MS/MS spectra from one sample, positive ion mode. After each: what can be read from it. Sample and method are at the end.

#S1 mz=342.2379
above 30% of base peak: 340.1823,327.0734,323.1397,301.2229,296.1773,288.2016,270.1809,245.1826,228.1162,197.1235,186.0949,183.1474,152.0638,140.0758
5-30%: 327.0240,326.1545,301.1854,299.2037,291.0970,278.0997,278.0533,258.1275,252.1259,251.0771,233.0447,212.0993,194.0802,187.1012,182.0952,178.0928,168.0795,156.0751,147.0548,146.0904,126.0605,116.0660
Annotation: Ion formula C17H32N3O4+; adduct and structure open. This scan alone may not settle the call. Some main peaks are unassigned, so the spectrum may be mixed. RT = 3.0 min

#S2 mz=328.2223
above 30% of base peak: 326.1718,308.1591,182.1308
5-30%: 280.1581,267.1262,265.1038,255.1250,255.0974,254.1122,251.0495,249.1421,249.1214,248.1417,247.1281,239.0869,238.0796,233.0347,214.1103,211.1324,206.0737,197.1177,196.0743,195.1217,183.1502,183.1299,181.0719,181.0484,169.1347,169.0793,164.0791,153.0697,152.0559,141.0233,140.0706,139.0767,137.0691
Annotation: Ion C16H30N3O4+, likely [M+H]+ of C16H29N3O4; structure open. This scan alone may not settle the call. Estimated probability 0.91. RT = 2.6 min.
Peaks:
139.0767 C8H11O2+
140.0706 C7H10NO2+
153.0697 C12H9+
169.1347 C9H17N2O+
182.1308 C9H16N3O+
183.1502 C10H19N2O+
197.1177 C11H17O3+
248.1417 C13H18N3O2+

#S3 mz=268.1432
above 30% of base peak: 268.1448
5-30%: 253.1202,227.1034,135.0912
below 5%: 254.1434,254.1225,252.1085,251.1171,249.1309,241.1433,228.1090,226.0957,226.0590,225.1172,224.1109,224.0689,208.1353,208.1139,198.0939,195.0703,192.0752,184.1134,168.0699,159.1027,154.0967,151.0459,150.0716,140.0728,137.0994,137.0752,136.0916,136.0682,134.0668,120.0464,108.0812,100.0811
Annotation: Best ion formula, uncertain: C16H18N3O+. RT = 2.5 min

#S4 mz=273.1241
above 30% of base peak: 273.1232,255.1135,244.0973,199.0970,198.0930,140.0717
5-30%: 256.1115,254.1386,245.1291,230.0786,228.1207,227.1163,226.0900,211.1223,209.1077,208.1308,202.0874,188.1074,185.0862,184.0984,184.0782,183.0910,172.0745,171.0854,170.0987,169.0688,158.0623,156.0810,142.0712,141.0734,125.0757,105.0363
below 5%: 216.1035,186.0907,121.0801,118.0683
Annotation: Ion C15H17N2O3+, likely [M+H]+ of C15H16N2O3; structure open. Estimated probability 0.75. RT = 2.6 min.
Peaks:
140.0717 C7H10NO2+
156.0810 C11H10N+
170.0987 C12H12N+
183.0910 C12H11N2+
184.0782 C12H10NO+
184.0984 C9H14NO3+
186.0907 C12H12NO+
188.1074 C12H14NO+
198.0930 C13H12NO+
202.0874 C12H12NO2+
209.1077 C14H13N2+
211.1223 C14H15N2+
216.1035 C13H14NO2+
244.0973 C14H14NO3+
245.1291 C14H17N2O2+
255.1135 C15H15N2O2+
273.1232 C15H17N2O3+ precursor

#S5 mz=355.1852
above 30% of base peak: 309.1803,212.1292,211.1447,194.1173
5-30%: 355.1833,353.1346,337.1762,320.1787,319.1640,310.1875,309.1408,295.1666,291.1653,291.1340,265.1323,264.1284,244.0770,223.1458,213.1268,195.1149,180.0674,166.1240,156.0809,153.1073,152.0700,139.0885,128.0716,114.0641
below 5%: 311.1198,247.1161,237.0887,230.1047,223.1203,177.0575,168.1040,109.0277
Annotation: Best ion formula, uncertain: C17H27N2O6+. Estimated probability 0.82. RT = 2.9 min.
Peaks:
109.0277 C6H5O2+
128.0716 C6H10NO2+
139.0885 C7H11N2O+
152.0700 C8H10NO2+
156.0809 C11H10N+
166.1240 C10H16NO+
168.1040 C9H14NO2+
180.0674 C9H10NO3+
194.1173 C11H16NO2+
195.1149 C10H15N2O2+
211.1447 C11H19N2O2+
212.1292 C11H18NO3+
213.1268 C15H17O+
223.1203 C9H19O6+
223.1458 C12H19N2O2+
230.1047 C10H16NO5+
237.0887 C11H13N2O4+
291.1340 C15H19N2O4+
295.1666 C15H23N2O4+
309.1803 C16H25N2O4+
337.1762 C17H25N2O5+
Possible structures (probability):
CC(C)CC1C(=O)N2CCCC2C2(O)OC(C(=O)O)(C(C)C)C(=O)N12 as [M+H]+, p=0.20
CC(=O)Oc1cc(CC(NC(C)C)OC(C)=O)cc(OC(C)=O)c1 as [M+NH4]+, p=0.04
none of these, p=0.76

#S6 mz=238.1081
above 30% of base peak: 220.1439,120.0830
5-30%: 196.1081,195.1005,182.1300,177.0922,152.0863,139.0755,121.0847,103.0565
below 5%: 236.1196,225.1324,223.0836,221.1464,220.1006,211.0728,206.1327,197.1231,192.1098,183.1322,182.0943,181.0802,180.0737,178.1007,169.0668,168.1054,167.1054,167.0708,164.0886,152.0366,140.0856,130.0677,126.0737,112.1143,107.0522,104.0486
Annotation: Ion formula C12H16NO4+; adduct and structure open. This scan alone may not settle the call. Some main peaks are unassigned, so the spectrum may be mixed. RT = 3.0 min

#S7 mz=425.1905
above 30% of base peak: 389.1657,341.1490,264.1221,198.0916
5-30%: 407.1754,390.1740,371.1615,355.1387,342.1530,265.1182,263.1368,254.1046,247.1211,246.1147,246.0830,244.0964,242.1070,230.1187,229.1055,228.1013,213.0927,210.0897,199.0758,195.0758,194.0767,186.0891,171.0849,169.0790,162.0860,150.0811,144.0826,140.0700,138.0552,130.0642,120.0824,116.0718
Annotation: Best ion formula, uncertain: C20H29N2O8+. Estimated probability 0.68. RT = 2.6 min.
Peaks:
116.0718 C5H10NO2+
120.0824 C8H10N+
138.0552 C7H8NO2+
140.0700 C7H10NO2+
144.0826 C10H10N+
195.0758 C9H11N2O3+
198.0916 C13H12NO+
199.0758 C13H11O2+
213.0927 C14H13O2+
228.1013 C14H14NO2+
229.1055 C6H17N2O7+
230.1187 C14H16NO2+
244.0964 C14H14NO3+
246.1147 C14H16NO3+
254.1046 C12H16NO5+
265.1182 C13H17N2O4+
355.1387 C17H23O8+
371.1615 C20H23N2O5+
Possible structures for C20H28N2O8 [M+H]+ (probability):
O=C(CNC(Cc1ccccc1)C(=O)N1CCCC1C(=O)O)C(O)C(O)C(O)CO (in silico), p=0.17
none of these, p=0.83

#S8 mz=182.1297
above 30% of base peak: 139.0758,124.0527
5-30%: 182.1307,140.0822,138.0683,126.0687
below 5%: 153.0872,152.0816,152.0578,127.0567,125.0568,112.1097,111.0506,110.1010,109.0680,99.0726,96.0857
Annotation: Ion C9H16N3O+, likely [M+H]+ of C9H15N3O; structure open. This scan alone may not settle the call. Estimated probability 0.91. RT = 2.5 min.
Peaks:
140.0822 C6H10N3O+
182.1307 C9H16N3O+ precursor

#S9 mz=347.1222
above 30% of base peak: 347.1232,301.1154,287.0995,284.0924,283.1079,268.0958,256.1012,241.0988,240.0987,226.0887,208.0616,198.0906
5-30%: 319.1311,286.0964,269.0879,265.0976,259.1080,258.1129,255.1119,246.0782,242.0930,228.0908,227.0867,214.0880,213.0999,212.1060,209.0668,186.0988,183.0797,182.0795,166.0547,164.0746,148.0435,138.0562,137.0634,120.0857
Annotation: Best ion formula, uncertain: C17H19N2O6+. Estimated probability 0.53. RT = 2.8 min.
Peaks:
138.0562 C7H8NO2+
198.0906 C13H12NO+
208.0616 C10H10NO4+
214.0880 C13H12NO2+
226.0887 C14H12NO2+
241.0988 C14H13N2O2+
246.0782 C13H12NO4+
258.1129 C15H16NO3+
259.1080 C14H15N2O3+
265.0976 C16H13N2O2+
283.1079 C16H15N2O3+
284.0924 C16H14NO4+
319.1311 C16H19N2O5+
347.1232 C17H19N2O6+ precursor

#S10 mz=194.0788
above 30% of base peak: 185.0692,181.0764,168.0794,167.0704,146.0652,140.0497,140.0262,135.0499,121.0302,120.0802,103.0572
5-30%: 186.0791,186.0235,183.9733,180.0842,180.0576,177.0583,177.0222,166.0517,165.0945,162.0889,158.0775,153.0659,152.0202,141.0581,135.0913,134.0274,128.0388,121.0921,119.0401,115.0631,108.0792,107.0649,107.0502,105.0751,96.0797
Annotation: Precursor loses C2H2O3 to 120.0802, C3H2O3 to 108.0792. No confident formula. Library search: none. RT = 2.6 min

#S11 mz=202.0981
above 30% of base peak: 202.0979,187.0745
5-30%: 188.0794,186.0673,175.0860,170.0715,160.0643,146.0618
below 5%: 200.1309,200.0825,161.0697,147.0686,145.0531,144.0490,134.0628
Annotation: Probably not a sample metabolite as such: calcium adduct ion, CaC7H18N2O2+. Estimated probability 0.53. RT = 2.7 min

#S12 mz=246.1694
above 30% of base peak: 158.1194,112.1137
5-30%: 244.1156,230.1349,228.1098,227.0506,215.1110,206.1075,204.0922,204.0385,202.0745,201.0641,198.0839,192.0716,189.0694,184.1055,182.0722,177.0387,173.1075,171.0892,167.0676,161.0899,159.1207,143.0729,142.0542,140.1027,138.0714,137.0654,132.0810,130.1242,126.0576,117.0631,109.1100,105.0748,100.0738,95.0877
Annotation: Best ion formula, uncertain: C12H24NO4+. Estimated probability 0.89. RT = 2.7 min.
Peaks:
112.1137 C7H14N+
130.1242 C7H16NO+
132.0810 C9H10N+
158.1194 C8H16NO2+

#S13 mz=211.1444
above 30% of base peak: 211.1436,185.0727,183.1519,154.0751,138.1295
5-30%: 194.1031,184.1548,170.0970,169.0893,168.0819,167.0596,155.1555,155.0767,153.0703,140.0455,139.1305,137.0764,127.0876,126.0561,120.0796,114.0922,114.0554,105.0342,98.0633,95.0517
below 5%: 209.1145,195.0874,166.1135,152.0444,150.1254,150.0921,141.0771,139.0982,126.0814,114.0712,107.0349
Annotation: Tentatively Cyclo(proline-leucine), CC(C)CC1NC(=O)C2CCCN2C1=O or a related isomer (C11H18N2O2, [M+H]+). RT = 2.7 min

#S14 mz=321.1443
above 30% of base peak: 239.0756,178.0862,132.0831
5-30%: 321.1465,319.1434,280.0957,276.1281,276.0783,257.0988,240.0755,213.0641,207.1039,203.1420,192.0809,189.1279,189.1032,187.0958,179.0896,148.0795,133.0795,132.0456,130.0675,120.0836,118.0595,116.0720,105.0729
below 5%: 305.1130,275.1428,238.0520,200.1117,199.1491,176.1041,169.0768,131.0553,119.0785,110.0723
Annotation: Best ion formula, uncertain: C16H21N2O5+. Some main peaks are unassigned, so the spectrum may be mixed. RT = 2.8 min

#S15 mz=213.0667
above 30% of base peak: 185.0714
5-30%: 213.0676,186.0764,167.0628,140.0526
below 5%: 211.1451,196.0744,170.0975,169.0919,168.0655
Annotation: Ion C12H9N2O2+, likely [M+H]+ of C12H8N2O2; structure open. This scan alone may not settle the call. Estimated probability 0.79. RT = 2.5 min.
Peaks:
185.0714 C11H9N2O+
213.0676 C12H9N2O2+ precursor
Possible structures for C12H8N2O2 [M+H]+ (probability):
9H-beta-carboline-3-carboxylic acid, O=C(O)c1cc2c3ccccc3nc-2c[nH]1, p=0.11
9H-pyrido[3,4-b]indole-3-carboxylic acid, O=C(O)c1cc2c(cn1)[nH]c1ccccc12, p=0.04
none of these, p=0.85

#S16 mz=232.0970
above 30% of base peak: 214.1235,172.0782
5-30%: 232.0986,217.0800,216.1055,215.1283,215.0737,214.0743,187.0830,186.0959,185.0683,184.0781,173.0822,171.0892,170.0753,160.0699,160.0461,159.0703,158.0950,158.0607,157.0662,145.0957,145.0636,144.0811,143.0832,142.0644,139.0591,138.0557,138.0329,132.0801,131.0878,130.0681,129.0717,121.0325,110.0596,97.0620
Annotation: Best ion formula, uncertain: C13H14NO3+. Some main peaks are unassigned, so the spectrum may be mixed. RT = 3.0 min

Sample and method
Source given for the study: animalia
Mass spectrometer: maXis
Preparation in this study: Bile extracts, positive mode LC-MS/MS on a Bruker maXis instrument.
Method: positive mode LC-MS/MS, maXis
Material: bile
Project: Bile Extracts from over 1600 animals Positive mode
